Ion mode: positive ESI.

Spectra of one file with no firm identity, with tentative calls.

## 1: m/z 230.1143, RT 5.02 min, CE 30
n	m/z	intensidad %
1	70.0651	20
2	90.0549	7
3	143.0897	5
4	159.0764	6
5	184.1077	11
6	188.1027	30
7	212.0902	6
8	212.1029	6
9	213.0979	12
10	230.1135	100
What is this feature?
Ion formula probably C9H16N3O4+. This spectrum alone may not be enough to confirm it.
Peaks:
  70.0651 = C4H8N+
  90.0549 = C3H8NO2+
  159.0764 = C6H11N2O3+ (loss of C3H5NO)
  184.1077 = C8H14N3O2+ (loss of CH2O2)
  188.1027 = C7H14N3O3+ (loss of C2H2O)
  212.1029 = C9H14N3O3+ (loss of H2O)
  230.1135 = C9H16N3O4+ precursor

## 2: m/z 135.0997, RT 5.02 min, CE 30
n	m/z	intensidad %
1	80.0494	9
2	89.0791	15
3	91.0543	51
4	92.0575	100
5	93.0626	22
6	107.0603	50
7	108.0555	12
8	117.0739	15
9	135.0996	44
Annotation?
Ion formula probably C9H12N+. What was isolated is the M+1 isotope of that ion.

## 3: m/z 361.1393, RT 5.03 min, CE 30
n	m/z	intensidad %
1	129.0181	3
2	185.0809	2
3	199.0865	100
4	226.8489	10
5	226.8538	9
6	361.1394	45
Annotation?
Ion formula probably C18H21N2O6+.
Peaks:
  199.0865 = C12H11N2O+
  361.1394 = C18H21N2O6+ precursor

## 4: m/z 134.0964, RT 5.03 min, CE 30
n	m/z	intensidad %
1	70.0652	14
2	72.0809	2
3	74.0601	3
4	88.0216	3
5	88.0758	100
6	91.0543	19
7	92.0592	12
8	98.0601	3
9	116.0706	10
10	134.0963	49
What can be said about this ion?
Ion formula probably C9H12N+. May be an in-source fragment.

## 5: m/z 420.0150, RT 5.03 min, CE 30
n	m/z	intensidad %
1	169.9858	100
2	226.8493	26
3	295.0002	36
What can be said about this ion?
Reads as inorganic or metal-containing ion.

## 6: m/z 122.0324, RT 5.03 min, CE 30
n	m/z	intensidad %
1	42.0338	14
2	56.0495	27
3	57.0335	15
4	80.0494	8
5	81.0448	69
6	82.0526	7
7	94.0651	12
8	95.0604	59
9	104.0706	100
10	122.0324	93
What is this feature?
Composition C3H5N3NaO+; not identified further. This ion alone may not settle the call.

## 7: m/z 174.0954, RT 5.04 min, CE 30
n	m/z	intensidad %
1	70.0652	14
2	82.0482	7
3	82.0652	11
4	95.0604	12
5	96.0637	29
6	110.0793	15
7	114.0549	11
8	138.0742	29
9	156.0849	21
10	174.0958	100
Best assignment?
Composition C7H13N2O3+; not identified further. What was isolated is the M+1 isotope of that ion.

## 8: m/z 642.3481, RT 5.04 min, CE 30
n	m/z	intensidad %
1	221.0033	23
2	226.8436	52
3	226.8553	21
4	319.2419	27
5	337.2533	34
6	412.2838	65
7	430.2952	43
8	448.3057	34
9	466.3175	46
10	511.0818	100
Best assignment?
Likely formula C32H51NO12 ([M+H]+, ion C32H52NO12+).
Ranked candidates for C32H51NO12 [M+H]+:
  0.46 CC(CCC(=O)NCC(=O)O)C1CCC2C3C(O)CC4CC(OC5OC(C(=O)O)C(O)C(O)C5O)CCC4(C)C3CC(O)C12C
  0.10 CC(CCC(=O)NCC(=O)O)C1CCC2C3CCC4CC(OC5OC(C(=O)O)C(O)C(O)C5O)CC(O)C4(C)C3CC(O)C12C
  0.44 other
Peaks:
  319.2419 = C24H31+
  337.2533 = C24H33O+
  412.2838 = C26H38NO3+
  430.2952 = C26H40NO4+
  448.3057 = C26H42NO5+
  466.3175 = C26H44NO6+

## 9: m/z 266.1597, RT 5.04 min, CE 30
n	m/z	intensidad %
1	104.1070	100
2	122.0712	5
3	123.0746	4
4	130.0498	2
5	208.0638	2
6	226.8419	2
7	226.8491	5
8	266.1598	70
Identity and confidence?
Likely formula C11H24NO6 ([M]+, ion C11H24NO6+). Likely class: Organooxygen compounds.
Ranked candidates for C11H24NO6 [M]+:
  0.52 C[N+](C)(C)CCOC1OC(CO)C(O)C(O)C1O
  0.07 C[N+](C)(C)CCOCC1OC(O)C(O)C(O)C1O
  0.41 other
Peaks:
  104.1070 = C5H14NO+
  266.1598 = C11H24NO6+ precursor

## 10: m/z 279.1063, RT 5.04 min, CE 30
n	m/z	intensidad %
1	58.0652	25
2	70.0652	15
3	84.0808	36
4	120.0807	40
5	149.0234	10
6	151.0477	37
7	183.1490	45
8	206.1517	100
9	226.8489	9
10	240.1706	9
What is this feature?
Small ions: 84.0808 C5H10N+, 70.0652 C4H8N+, 58.0652 C3H8N+. No confident formula. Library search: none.

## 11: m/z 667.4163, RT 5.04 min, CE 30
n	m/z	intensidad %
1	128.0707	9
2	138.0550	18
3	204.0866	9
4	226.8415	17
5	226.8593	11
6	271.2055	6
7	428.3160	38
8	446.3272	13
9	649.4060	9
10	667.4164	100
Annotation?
Ion formula probably C35H59N2O10+.
Ranked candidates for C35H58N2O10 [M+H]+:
  0.07 CC(=O)NC1C(OC2CC3CC(O)CCC3(C)C3CCC4(C)C(C(C)CCC(=O)NC(C)C(=O)O)CCC4C23)OC(CO)C(O)C1O (in silico)
  0.04 CC(=O)NC1C(OC2CC3CC(O)CCC3(C)C3CCC4(C)C(C(C)CCC(=O)N(C)CC(=O)O)CCC4C23)OC(CO)C(O)C1O (in silico)
  0.89 other
Peaks:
  128.0707 = C6H10NO2+
  138.0550 = C7H8NO2+
  204.0866 = C8H14NO5+
  271.2055 = C19H27O+
  428.3160 = C27H42NO3+
  446.3272 = C27H44NO4+
  649.4060 = C35H57N2O9+ (loss of H2O)
  667.4164 = C35H59N2O10+ precursor

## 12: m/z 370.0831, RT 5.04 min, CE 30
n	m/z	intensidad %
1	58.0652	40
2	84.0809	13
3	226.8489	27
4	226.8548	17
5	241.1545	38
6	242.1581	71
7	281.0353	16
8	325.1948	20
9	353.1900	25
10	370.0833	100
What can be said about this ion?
Small ions: 84.0809 C5H10N+, 58.0652 C3H8N+. No confident formula. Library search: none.

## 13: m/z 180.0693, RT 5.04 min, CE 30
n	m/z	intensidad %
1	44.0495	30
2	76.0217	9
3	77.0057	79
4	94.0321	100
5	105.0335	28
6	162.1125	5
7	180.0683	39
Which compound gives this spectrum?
Small ions: 44.0495 C2H6N+. Tentative formulas, best first: C6H14NO3S+, score 0.48. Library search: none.

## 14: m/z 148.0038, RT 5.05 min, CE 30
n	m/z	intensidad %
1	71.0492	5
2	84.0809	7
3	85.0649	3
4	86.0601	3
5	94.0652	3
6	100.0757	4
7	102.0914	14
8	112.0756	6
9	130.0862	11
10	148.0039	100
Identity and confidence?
Composition C2H7NNaO3S+; not identified further. This ion alone may not settle the call.

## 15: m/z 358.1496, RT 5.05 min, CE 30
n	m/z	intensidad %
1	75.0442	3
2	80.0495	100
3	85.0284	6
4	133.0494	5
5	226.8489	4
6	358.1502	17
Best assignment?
Tentative formulas, best first: C16H24NO8+, score 0.83. Top candidate: [M+NH4]+ of C16H20O8. If C16H24NO8+: fragments: 133.0494 C5H9O4+, 85.0284 C4H5O2+. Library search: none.

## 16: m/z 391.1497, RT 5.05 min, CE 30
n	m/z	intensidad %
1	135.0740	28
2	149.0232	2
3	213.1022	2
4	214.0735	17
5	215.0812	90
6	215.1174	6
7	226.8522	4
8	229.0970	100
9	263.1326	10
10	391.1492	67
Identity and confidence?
Likely formula C19H22N2O7 ([M+H]+, ion C19H23N2O7+).
Ranked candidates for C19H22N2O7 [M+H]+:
  0.49 COc1ccc2c([nH]c3c(C)nccc32)c1OC1OC(CO)C(O)C(O)C1O
  0.51 other
Peaks:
  214.0735 = C12H10N2O2+•
  215.0812 = C12H11N2O2+
  215.1174 = C13H15N2O+
  229.0970 = C13H13N2O2+
  391.1492 = C19H23N2O7+ precursor

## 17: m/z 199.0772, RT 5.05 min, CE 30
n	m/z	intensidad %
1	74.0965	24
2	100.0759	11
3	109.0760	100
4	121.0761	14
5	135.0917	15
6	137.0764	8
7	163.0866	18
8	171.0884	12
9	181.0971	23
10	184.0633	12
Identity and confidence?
Small ions: 135.0917 C8H11N2+, 121.0761 C7H9N2+. No confident formula. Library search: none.

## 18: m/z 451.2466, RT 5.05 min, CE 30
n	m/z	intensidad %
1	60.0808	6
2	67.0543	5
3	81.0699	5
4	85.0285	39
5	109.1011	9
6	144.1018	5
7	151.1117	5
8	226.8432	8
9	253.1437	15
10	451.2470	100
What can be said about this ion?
Small ions: 151.1117 C10H15O+, 144.1018 C7H14NO2+, 109.1011 C8H13+, 85.0285 C4H5O2+, 81.0699 C6H9+, 67.0543 C5H7+, 60.0808 C3H10N+. Tentative formulas, best first: C20H39N2O7S+, score 0.13. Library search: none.

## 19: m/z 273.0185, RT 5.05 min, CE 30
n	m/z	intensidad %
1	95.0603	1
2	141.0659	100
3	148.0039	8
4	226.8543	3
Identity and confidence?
Composition C4H14N2NaO6S2+; not identified further. This ion alone may not settle the call. Some main peaks are unassigned, so the spectrum may be mixed.

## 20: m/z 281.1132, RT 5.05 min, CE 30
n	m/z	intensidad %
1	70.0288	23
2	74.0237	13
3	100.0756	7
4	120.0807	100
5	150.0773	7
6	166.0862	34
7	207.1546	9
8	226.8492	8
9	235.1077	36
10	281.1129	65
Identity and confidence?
[M+H]+ of C13H16N2O5; best candidate, uncertain: beta-aspartyl-phenylalanine, NC(CC(=O)NC(Cc1ccccc1)C(=O)O)C(=O)O.
Ranked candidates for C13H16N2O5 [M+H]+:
  0.59 beta-aspartyl-phenylalanine, NC(CC(=O)NC(Cc1ccccc1)C(=O)O)C(=O)O
  0.05 Asp-Phe, NC(CC(=O)O)C(=O)NC(Cc1ccccc1)C(=O)O
  0.36 other
Peaks:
  70.0288 = C3H4NO+
  74.0237 = C2H4NO2+
  100.0756 = C5H10NO+
  120.0807 = C8H10N+
  166.0862 = C9H12NO2+
  235.1077 = C12H15N2O3+ (loss of CH2O2)
  281.1129 = C13H17N2O5+ precursor

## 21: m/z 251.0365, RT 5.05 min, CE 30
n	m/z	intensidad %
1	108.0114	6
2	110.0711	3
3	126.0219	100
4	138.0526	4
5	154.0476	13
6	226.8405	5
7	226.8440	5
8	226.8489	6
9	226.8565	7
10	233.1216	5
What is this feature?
Likely Taurine, NCCS(=O)(=O)O (C2H7NO3S, [2M+H]+). This ion alone may not settle the call.
Peaks:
  108.0114 = C2H6NO2S+
  126.0219 = C2H8NO3S+

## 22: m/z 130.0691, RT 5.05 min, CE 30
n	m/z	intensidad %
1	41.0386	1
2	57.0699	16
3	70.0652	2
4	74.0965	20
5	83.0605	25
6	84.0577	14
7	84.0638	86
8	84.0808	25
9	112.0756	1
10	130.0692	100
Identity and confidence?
Composition C5H9N2O2+; not identified further. What was isolated is the M+1 isotope of that ion.

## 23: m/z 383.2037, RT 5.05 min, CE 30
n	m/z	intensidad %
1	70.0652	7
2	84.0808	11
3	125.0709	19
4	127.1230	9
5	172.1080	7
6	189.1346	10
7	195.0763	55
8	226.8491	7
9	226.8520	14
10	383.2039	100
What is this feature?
Small ions: 172.1080 C7H14N3O2+, 127.1230 C7H15N2+, 125.0709 C6H9N2O+, 84.0808 C5H10N+, 70.0652 C4H8N+. Tentative formulas, best first: C16H27N6O5+, score 0.47. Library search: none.

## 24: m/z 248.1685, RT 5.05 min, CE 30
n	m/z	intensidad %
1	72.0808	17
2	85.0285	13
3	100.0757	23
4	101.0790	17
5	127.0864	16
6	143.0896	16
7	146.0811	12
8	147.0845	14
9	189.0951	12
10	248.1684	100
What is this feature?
Composition C11H23N2O4+; not identified further. What was isolated is the M+1 isotope of that ion.

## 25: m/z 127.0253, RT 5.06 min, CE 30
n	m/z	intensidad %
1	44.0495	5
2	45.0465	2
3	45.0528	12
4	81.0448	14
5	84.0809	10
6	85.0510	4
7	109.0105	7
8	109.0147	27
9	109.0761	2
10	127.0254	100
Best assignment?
Composition C2H8NO3S+; not identified further. What was isolated is the M+1 isotope of that ion.

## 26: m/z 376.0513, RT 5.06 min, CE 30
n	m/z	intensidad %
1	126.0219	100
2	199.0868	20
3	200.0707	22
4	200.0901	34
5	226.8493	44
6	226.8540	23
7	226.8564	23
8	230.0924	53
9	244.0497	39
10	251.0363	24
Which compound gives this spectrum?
No confident formula. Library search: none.

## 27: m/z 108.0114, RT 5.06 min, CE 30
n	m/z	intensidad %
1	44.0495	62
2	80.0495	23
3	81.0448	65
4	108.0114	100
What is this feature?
Likely formula C2H5NO2S ([M+H]+, ion C2H6NO2S+).

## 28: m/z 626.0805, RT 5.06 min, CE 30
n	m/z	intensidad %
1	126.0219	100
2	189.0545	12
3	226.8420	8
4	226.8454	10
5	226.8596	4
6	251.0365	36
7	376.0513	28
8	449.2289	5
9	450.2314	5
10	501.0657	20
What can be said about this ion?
Tentative formulas, best first: C25H24NO16S+, score 0.10. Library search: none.

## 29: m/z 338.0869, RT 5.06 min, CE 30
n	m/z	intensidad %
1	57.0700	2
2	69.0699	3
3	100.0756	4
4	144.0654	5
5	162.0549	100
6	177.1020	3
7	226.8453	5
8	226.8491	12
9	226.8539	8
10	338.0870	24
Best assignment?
Ion formula probably C15H16NO8+.
Ranked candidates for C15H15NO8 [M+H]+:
  0.07 O=C(O)C1OC(Oc2cnc3c(O)cccc3c2)C(O)C(O)C1O
  0.04 O=C(O)C1OC(Oc2cc(O)c3ncccc3c2)C(O)C(O)C1O
  0.89 other
Peaks:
  144.0654 = C6H10NO3+
  162.0549 = C9H8NO2+
  338.0870 = C15H16NO8+ precursor

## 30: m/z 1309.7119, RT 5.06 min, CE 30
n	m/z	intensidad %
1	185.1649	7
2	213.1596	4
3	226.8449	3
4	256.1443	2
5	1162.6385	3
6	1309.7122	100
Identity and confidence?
Ion formula probably C65H94N15O14+. What was isolated is the M+1 isotope of that ion.

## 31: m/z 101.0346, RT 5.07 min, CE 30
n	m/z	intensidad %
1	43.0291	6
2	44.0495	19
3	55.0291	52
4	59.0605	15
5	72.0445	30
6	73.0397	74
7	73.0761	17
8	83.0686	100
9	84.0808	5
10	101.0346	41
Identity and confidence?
Likely formula C3H4N2O2 ([M+H]+, ion C3H5N2O2+).

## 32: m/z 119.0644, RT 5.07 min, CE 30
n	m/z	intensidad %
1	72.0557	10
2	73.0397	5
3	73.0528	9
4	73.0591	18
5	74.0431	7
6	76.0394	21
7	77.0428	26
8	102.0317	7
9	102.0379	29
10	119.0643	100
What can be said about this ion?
Composition C3H8N3O2+; not identified further. What was isolated is the M+1 isotope of that ion.

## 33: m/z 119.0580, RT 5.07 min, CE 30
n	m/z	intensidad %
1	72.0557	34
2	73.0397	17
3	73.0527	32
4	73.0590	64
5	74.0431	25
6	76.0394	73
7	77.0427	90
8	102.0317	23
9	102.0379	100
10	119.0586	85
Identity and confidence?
Losses from the precursor: NH3 to 102.0317, CH2O2 to 73.0527. Small ions: 76.0394 C2H6NO2+, 73.0397 C2H5N2O+, 72.0557 C2H6N3+. No confident formula. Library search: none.

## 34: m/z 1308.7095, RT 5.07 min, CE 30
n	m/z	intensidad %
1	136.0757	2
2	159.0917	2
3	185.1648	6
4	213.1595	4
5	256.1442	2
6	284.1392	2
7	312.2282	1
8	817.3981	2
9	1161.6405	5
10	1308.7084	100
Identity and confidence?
Ion formula probably C65H94N15O14+.
Ranked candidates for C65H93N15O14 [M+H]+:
  0.34 CC(C)CC(N)C(=O)NC(C(=O)NC(C(=O)NC(Cc1ccc(O)cc1)C(=O)N1CCCC1C(=O)NC(Cc1c[nH]c2ccccc12)C(=O)NC(C(=O)NC(CCC(N)=O)C(=O)NC(CCCN=C(N)N)C(=O)NC(Cc1ccccc1)C(=O)O)C(C)O)C(C)C)C(C)C
  0.66 other
Peaks:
  136.0757 = C8H10NO+
  159.0917 = C10H11N2+
  185.1648 = C10H21N2O+
  213.1595 = C11H21N2O2+
  256.1442 = C15H18N3O+
  284.1392 = C16H18N3O2+
  312.2282 = C16H30N3O3+
  1161.6405 = C56H85N14O13+
  1308.7084 = C65H94N15O14+ precursor
